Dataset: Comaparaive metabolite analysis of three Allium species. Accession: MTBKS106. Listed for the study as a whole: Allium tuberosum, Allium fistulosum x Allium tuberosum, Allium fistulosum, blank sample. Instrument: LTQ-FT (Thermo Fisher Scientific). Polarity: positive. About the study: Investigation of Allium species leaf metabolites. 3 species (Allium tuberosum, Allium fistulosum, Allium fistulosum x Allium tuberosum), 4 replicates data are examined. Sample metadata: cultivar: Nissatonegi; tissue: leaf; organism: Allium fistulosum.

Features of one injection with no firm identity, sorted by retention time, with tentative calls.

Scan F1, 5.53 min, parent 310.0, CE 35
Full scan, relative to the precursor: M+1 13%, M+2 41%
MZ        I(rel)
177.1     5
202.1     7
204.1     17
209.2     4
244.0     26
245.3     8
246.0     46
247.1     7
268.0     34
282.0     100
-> Likely inorganic or metal-containing ion. A better scan would help confirm this. Estimated probability 0.78.

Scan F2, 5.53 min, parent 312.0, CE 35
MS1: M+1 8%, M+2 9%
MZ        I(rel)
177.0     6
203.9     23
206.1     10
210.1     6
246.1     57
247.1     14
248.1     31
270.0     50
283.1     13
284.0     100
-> Likely inorganic or metal-containing ion. A better scan would help confirm this. Estimated probability 0.78.

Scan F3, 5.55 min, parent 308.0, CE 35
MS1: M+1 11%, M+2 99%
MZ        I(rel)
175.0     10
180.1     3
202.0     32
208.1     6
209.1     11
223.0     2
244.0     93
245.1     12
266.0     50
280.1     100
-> Likely inorganic or metal-containing ion. A better scan would help confirm this. Estimated probability 0.78.

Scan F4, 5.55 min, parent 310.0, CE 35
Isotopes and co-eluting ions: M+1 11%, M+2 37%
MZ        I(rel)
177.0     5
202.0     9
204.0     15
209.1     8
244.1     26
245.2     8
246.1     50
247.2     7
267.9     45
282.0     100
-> Likely inorganic or metal-containing ion. A better scan would help confirm this. Estimated probability 0.78.

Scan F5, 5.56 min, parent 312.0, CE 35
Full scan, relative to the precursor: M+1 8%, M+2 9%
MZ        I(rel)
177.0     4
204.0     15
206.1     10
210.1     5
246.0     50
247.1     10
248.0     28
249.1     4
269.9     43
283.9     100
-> Likely inorganic or metal-containing ion. Estimated probability 0.80.

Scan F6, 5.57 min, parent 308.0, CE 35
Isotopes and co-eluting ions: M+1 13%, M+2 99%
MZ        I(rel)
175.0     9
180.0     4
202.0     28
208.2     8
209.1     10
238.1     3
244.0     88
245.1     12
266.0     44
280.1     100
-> Likely inorganic or metal-containing ion. A better scan would help confirm this. Estimated probability 0.78.

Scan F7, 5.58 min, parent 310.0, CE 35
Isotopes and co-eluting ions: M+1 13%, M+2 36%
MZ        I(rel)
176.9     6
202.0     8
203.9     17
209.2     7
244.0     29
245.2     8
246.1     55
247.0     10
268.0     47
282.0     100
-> Likely inorganic or metal-containing ion. A better scan would help confirm this. Estimated probability 0.78.

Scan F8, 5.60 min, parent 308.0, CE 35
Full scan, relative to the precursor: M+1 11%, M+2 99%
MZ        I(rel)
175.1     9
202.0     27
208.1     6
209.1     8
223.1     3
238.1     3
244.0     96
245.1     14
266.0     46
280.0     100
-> Likely inorganic or metal-containing ion. Estimated probability 0.80.
